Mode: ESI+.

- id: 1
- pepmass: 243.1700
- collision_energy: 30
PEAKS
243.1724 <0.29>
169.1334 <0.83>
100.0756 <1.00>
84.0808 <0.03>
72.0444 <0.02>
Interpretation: Best ion formula, uncertain: C12H23N2O3+.
Assigned peaks: 243.1724: precursor; 169.1334: C9H17N2O+; 100.0756: C5H10NO+

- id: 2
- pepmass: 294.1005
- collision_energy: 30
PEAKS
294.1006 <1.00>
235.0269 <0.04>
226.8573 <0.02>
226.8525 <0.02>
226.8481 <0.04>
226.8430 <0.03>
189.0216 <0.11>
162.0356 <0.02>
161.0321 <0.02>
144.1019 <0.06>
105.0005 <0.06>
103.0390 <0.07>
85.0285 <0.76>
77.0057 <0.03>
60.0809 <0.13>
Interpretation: Ion C11H20NO6S+, likely [M+H]+ of C11H19NO6S; structure open.
Assigned peaks: 294.1006: precursor; 235.0269: C8H11O6S+; 189.0216: C7H9O4S+; 144.1019: C7H14NO2+; 105.0005: C3H5O2S+; 103.0390: C4H7O3+; 85.0285: C4H5O2+; 60.0809: C3H10N+
Ranked candidates for C11H19NO6S [M+H]+: C[N+](C)(C)CC(CC(=O)[O-])OC(=O)CSCC(=O)O (in silico): 0.20; none of these: 0.80

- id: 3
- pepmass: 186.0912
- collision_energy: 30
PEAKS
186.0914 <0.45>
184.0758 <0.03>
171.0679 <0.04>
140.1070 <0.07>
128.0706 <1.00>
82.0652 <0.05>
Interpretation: Best ion formula, uncertain: C12H12NO+. This scan alone may not settle the call. Some main peaks are unassigned, so the spectrum may be mixed.

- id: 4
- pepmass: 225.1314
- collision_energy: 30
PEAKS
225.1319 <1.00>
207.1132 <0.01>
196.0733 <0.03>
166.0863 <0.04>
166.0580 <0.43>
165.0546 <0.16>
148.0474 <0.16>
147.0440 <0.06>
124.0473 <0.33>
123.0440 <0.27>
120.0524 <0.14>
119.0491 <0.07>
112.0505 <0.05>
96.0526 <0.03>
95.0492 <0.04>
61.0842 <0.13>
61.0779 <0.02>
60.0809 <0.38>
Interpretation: Composition C12H18NO3+; not identified further. The selected precursor is its M+1 isotope peak.

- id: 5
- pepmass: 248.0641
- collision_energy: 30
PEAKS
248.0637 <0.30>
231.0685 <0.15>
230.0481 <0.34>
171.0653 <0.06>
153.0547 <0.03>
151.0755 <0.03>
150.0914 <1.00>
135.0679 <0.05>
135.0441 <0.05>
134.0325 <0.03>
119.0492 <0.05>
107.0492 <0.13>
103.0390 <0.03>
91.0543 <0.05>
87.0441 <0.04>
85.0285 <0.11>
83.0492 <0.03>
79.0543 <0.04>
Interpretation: Composition C9H11N3NaO4+; not identified further. This ion alone may not settle the call. Some main peaks are unassigned, so the spectrum may be mixed.

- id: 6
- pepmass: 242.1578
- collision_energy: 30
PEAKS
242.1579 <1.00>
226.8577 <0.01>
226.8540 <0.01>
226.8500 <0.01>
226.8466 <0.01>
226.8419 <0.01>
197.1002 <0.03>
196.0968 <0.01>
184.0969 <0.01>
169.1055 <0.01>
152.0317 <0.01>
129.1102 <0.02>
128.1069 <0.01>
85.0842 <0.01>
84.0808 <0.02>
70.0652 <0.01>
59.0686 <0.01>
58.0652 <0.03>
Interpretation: Best ion formula, uncertain: C12H21N2O3+. The selected precursor is its M+1 isotope peak.

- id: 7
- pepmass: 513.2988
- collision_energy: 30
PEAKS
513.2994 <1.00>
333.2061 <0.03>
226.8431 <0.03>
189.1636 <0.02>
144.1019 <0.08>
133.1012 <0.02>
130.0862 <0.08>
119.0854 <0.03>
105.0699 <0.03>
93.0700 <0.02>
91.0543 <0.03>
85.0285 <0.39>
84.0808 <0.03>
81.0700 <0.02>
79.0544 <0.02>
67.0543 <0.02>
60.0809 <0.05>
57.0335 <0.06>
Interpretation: Formula candidates: C26H45N2O6S+ (95% of fragment height). Under C26H45N2O6S+: assigned ions: 333.2061 C20H29O4+, 189.1636 C14H21+, 144.1019 C7H14NO2+, 133.1012 C10H13+, 130.0862 C6H12NO2+, 119.0854 C9H11+, 105.0699 C8H9+, 93.0700 C7H9+, 91.0543 C7H7+, 85.0285 C4H5O2+, 84.0808 C5H10N+, 81.0700 C6H9+, 79.0544 C6H7+, 67.0543 C5H7+, 60.0809 C3H10N+, 57.0335 C3H5O+. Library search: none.

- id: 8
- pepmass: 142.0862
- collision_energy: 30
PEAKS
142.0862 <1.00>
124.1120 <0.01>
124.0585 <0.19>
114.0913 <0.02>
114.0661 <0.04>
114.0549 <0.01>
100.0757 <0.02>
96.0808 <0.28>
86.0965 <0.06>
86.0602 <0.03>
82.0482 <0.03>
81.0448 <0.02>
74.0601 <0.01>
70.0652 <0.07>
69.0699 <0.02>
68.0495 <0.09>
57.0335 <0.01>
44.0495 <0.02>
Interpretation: Ion C7H12NO2+, likely [M+H]+ of C7H11NO2; structure open.
Assigned peaks: 142.0862: precursor; 114.0913: C6H12NO+; 114.0549: C5H8NO2+; 100.0757: C5H10NO+; 96.0808: C6H10N+; 86.0965: C5H12N+; 86.0602: C4H8NO+; 74.0601: C3H8NO+; 70.0652: C4H8N+; 69.0699: C5H9+; 68.0495: C4H6N+; 44.0495: C2H6N+

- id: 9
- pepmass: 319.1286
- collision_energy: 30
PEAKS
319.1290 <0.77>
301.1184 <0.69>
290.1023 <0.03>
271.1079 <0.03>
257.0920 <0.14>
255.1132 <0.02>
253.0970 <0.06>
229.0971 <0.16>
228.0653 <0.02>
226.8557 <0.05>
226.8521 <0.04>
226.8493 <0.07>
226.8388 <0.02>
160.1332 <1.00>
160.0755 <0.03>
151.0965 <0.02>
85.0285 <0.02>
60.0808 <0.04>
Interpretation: Best ion formula, uncertain: C16H19N2O5+. The call may need more than this one scan.

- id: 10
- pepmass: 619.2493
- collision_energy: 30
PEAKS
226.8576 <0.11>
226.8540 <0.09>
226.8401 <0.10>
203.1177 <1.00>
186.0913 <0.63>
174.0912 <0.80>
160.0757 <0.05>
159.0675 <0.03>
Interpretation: Formula candidates: C30H39N2O12+ (76% of fragment height). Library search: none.

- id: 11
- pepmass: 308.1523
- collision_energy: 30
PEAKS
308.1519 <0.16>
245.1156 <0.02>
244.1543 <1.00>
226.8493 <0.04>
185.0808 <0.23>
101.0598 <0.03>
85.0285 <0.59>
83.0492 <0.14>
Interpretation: Formula candidates: C13H26NO5S+ (86% of fragment height). Top candidate: [M+H]+ of C13H25NO5S. Under C13H26NO5S+: fragments: 244.1543 C12H22NO4+, 185.0808 C9H13O4+, 85.0285 C4H5O2+, 83.0492 C5H7O+. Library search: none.

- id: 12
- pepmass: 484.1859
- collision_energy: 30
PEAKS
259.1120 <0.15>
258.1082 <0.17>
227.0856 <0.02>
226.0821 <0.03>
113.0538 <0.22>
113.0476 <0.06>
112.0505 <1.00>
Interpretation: Low-mass fragments fit 112.0505 C4H6N3O+. Formula candidates: C28H26N3O5+ (73% of fragment height). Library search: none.

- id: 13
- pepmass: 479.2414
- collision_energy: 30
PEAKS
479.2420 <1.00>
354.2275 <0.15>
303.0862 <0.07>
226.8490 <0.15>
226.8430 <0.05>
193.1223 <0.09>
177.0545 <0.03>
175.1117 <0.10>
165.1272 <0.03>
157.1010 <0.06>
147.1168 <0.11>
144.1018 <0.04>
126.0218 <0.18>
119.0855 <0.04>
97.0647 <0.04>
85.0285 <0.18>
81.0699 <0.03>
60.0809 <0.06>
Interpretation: Low-mass fragments fit 165.1272 C11H17O+, 157.1010 C12H13+, 147.1168 C11H15+, 144.1018 C7H14NO2+, 119.0855 C9H11+, 97.0647 C6H9O+, 85.0285 C4H5O2+, 81.0699 C6H9+, 60.0809 C3H10N+. Formula: undetermined. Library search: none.

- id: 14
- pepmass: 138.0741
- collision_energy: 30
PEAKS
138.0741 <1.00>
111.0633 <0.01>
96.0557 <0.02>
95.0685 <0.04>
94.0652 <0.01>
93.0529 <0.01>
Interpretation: Composition C7H9N2O+; not identified further. The selected precursor is its M+1 isotope peak.

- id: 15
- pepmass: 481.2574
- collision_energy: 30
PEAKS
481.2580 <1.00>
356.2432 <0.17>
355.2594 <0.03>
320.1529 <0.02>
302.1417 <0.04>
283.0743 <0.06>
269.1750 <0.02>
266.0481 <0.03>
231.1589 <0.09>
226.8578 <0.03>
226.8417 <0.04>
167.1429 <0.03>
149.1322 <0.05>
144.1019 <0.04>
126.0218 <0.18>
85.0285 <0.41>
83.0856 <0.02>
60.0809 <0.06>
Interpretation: Low-mass fragments fit 167.1429 C11H19O+, 149.1322 C11H17+, 144.1019 C7H14NO2+, 85.0285 C4H5O2+, 60.0809 C3H10N+. Formula candidates: C21H41N2O8S+ (82% of fragment height). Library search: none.
